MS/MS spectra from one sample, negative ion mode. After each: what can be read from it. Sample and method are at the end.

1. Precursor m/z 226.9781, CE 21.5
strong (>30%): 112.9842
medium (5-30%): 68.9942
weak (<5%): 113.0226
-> Likely inorganic or metal-containing ion. This scan alone may not settle the call. Retention time: 979 s.

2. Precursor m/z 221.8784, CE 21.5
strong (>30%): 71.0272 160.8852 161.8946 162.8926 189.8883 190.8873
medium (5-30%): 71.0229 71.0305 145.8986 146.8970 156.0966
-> Likely inorganic or metal-containing ion. Retention time: 981 s.

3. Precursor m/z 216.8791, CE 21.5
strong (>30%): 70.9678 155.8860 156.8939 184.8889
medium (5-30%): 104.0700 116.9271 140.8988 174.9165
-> Likely inorganic or metal-containing ion. Retention time: 981 s.

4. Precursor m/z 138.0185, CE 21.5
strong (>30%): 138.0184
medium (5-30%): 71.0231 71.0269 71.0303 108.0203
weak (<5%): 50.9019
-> Likely inorganic or metal-containing ion. This scan alone may not settle the call. Retention time: 982 s.

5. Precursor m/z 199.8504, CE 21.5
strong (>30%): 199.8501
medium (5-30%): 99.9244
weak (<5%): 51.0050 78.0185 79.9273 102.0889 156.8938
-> Likely inorganic or metal-containing ion. This scan alone may not settle the call. Retention time: 982 s.

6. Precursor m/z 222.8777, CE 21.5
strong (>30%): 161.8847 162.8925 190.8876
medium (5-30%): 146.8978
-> Likely inorganic or metal-containing ion. Retention time: 983 s.

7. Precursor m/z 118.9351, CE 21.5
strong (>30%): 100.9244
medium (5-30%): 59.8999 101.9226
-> Likely inorganic or metal-containing ion. This scan alone may not settle the call. The spectrum may be mixed. Retention time: 983 s.

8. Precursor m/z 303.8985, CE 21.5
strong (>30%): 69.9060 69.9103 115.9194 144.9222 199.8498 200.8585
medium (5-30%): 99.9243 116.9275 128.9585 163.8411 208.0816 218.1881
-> Likely inorganic or metal-containing ion. This scan alone may not settle the call. Retention time: 983 s.

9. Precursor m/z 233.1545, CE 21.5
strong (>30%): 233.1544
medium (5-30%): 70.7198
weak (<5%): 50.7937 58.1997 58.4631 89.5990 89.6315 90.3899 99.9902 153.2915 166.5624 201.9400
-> Likely inorganic or metal-containing ion. This scan alone may not settle the call. Retention time: 984 s.

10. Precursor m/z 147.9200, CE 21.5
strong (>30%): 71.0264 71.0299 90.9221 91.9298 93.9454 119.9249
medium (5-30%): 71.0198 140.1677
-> Likely inorganic or metal-containing ion. Retention time: 985 s.

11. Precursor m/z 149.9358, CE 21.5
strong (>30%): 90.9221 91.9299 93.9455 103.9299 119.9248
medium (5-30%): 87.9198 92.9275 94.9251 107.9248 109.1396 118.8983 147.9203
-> Likely inorganic or metal-containing ion. Retention time: 985 s.

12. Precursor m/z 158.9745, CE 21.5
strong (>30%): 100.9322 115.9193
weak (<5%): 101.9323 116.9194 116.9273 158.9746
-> Likely inorganic or metal-containing ion. Retention time: 986 s.

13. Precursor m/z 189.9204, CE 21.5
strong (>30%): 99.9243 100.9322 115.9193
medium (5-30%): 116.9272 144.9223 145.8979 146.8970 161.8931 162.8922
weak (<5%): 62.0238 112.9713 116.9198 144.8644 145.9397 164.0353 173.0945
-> Likely inorganic or metal-containing ion. Retention time: 986 s.

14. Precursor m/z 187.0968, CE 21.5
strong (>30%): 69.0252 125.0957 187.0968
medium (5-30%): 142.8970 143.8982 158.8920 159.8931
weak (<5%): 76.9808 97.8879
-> Likely inorganic or metal-containing ion. This scan alone may not settle the call. Retention time: 987 s.

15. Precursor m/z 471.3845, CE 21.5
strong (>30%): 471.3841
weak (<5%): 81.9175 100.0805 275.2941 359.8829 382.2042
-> Best ion formula, uncertain: C31H51O3-. Retention time: 987 s.

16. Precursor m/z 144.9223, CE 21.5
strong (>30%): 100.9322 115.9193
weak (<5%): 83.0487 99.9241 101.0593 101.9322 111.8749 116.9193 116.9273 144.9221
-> Likely inorganic or metal-containing ion. Retention time: 987 s.

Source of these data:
Species: Solanum lycopersicum
Acquired on: Thermo Q Exactive Plus Orbitrap
Preparation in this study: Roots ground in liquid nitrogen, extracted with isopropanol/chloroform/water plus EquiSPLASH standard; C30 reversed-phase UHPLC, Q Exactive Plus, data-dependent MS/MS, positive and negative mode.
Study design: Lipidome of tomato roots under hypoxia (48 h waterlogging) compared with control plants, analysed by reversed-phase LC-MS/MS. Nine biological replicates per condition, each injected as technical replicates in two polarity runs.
Strain: Moneymaker
Extract: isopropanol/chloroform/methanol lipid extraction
Treatment: control (no waterlogging)
Material: roots
Method: C30 reversed phase, negative mode
Study: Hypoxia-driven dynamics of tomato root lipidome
